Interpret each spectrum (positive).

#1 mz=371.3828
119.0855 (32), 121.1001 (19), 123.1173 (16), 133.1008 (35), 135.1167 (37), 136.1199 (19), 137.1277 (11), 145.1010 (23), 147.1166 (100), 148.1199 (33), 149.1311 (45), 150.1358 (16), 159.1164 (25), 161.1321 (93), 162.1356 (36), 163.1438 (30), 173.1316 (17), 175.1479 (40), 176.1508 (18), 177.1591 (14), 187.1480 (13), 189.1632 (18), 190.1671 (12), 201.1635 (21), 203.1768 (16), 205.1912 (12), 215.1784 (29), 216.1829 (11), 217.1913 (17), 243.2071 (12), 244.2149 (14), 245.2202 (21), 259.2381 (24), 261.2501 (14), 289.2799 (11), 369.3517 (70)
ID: Small ions: 163.1438 C7H19N2O2+, 161.1321 C12H17+, 159.1164 C12H15+, 147.1166 C11H15+, 145.1010 C11H13+, 135.1167 C10H15+, 133.1008 C10H13+, 123.1173 C9H15+, 119.0855 C9H11+. Elutes at 10.9 min.

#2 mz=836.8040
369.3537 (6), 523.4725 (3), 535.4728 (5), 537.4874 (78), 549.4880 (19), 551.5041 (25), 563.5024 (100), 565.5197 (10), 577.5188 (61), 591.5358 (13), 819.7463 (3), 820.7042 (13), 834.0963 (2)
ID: Best ion formula, uncertain: C53H106NO5+. Elutes at 10.4 min.

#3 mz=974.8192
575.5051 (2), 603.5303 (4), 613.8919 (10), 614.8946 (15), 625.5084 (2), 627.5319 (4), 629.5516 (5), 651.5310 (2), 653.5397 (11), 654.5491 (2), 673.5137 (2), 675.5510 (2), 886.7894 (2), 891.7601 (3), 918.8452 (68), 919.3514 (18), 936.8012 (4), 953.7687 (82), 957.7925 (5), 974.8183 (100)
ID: Best ion formula, uncertain: C63H108NO6+. Much of the strong signal is not assigned to this ion. Elutes at 10.3 min.

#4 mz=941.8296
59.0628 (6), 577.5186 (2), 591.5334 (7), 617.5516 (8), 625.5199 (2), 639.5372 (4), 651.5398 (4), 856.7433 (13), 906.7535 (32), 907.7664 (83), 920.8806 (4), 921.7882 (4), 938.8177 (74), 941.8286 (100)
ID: Best ion formula, uncertain: C59H109N2O6+. Another ion of the same compound would help confirm this. Much of the strong signal is not assigned to this ion. Elutes at 10.5 min.

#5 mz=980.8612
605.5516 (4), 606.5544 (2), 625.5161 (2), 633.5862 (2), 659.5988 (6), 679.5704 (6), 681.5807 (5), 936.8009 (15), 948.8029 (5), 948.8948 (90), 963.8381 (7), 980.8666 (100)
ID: Best ion formula, uncertain: C63H114NO6+. Elutes at 10.8 min.

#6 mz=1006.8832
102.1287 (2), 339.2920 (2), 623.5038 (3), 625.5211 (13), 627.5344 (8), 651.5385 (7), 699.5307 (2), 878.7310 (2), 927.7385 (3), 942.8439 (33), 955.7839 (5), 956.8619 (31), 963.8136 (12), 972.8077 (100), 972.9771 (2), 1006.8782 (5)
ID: Best ion formula, uncertain: C65H116NO6+. Much of the strong signal is not assigned to this ion. Elutes at 10.2 min.

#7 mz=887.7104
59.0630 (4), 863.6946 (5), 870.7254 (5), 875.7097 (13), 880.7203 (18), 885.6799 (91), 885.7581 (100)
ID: Ion formula C56H96NaO6+; adduct and structure open. Another ion of the same compound would help confirm this. Much of the strong signal is not assigned to this ion. Elutes at 10.0 min.

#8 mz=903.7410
263.2365 (1, C18H31O+), 265.2516 (1), 339.2896 (1), 575.5052 (1, C37H67O4+), 599.5041 (12, C39H67O4+), 601.5193 (16, C39H69O4+), 602.5156 (1), 603.5325 (4), 604.5230 (1), 605.5339 (1), 621.4883 (2, C41H65O4+), 623.5032 (3), 625.5184 (2), 863.7519 (1, C57H99O5+ (HNaO lost)), 881.7661 (3), 886.7712 (1), 898.7941 (1), 900.8588 (2), 903.7428 (100, C57H100NaO6+ precursor)
ID: Likely formula C57H100O6 ([M+Na]+, ion C57H100NaO6+). Likely class: Glycerolipids. Elutes at 10.2 min.

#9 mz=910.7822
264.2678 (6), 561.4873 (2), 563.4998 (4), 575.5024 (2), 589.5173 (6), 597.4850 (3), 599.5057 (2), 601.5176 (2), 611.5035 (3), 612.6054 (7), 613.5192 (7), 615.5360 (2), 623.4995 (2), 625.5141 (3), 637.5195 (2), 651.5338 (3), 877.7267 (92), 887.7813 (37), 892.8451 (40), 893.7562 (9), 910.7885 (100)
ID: Best ion formula, uncertain: C58H104NO6+. Much of the strong signal is not assigned to this ion. Elutes at 10.2 min.

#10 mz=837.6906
59.0628 (4), 313.2749 (2), 533.4576 (8, C34H61O4+), 535.4720 (25), 537.4886 (19, C34H65O4+), 545.4598 (3), 547.4735 (8, C35H63O4+), 549.4890 (4), 559.4725 (22, C36H63O4+), 561.4879 (13, C36H65O4+), 563.5025 (3), 573.4878 (22), 575.5042 (27, C37H67O4+), 577.5202 (2), 587.5021 (8), 589.5208 (3), 601.5211 (2), 603.5275 (2), 815.7169 (7), 832.7416 (95), 837.7012 (100, C52H94NaO6+ precursor)
ID: Ion formula C52H94NaO6+; adduct and structure open. Another ion of the same compound would help confirm this. Elutes at 10.0 min.

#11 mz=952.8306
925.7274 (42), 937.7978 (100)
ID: Best ion formula, uncertain: C59H111NNaO6+. Another ion of the same compound would help confirm this. Elutes at 10.0 min.

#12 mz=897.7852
577.5197 (2, C37H69O4+), 579.5378 (2), 591.5347 (14), 593.5515 (13, C38H73O4+), 600.5074 (1), 605.5511 (12, C39H73O4+), 607.5649 (1), 619.5608 (7, C38H76NaO4+), 871.7756 (13), 892.8351 (30), 897.7889 (100, C56H106NaO6+ precursor)
ID: Best ion formula, uncertain: C56H106NaO6+. Likely class: Glycerolipids. Another ion of the same compound would help confirm this. Elutes at 10.9 min.

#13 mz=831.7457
287.2730 (2), 369.3506 (81, C27H45+), 549.4801 (7), 551.5029 (11, C35H67O4+), 575.5044 (10, C37H67O4+), 577.5164 (4), 688.6026 (19, C44H80O5+•), 827.7093 (100), 831.7456 (23, C53H99O6+ precursor)
ID: Best ion formula, uncertain: C53H99O6+. Elutes at 10.3 min.

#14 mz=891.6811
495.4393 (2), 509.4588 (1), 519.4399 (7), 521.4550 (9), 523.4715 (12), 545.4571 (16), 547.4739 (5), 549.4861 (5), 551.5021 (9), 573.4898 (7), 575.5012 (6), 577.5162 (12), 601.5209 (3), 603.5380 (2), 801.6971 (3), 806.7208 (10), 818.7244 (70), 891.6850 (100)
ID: Best ion formula, uncertain: C55H96KO6+. Another ion of the same compound would help confirm this. Elutes at 10.0 min.

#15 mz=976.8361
116.1437 (6), 117.1457 (2), 118.0852 (2), 577.5160 (3, C37H69O4+), 579.5350 (2), 601.5189 (3), 603.5414 (3), 605.5590 (3), 625.5284 (2), 627.5361 (5, C41H71O4+), 629.5563 (4), 631.5686 (6), 653.5547 (3), 655.5686 (6), 675.5472 (6), 677.5726 (3, C42H77O6+), 882.7609 (3), 882.7841 (2), 909.7901 (3, C59H105O6+ (C4H5N lost)), 926.8168 (14, C59H108NO6+ (C4H2 lost)), 931.7731 (77, C61H103O6+ (C2H7N lost)), 959.8055 (3, C63H107O6+ (NH3 lost)), 967.7628 (2), 967.8391 (7), 974.7343 (6), 974.8926 (57), 976.8378 (100, C63H110NO6+ precursor)
ID: Likely formula C63H106O6 ([M+NH4]+, ion C63H110NO6+). Elutes at 10.5 min.

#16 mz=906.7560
561.4869 (10, C36H65O4+), 575.5031 (5, C37H67O4+), 577.5190 (92, C37H69O4+), 579.5314 (3), 589.4845 (2), 601.5173 (2), 615.4962 (4), 871.7387 (18, C58H97NO4+•), 887.7162 (6), 888.6768 (6), 888.7669 (100), 906.7567 (77, C58H100NO6+ precursor)
ID: Best ion formula, uncertain: C58H100NO6+. Likely class: Glycerolipids. Elutes at 10.0 min.

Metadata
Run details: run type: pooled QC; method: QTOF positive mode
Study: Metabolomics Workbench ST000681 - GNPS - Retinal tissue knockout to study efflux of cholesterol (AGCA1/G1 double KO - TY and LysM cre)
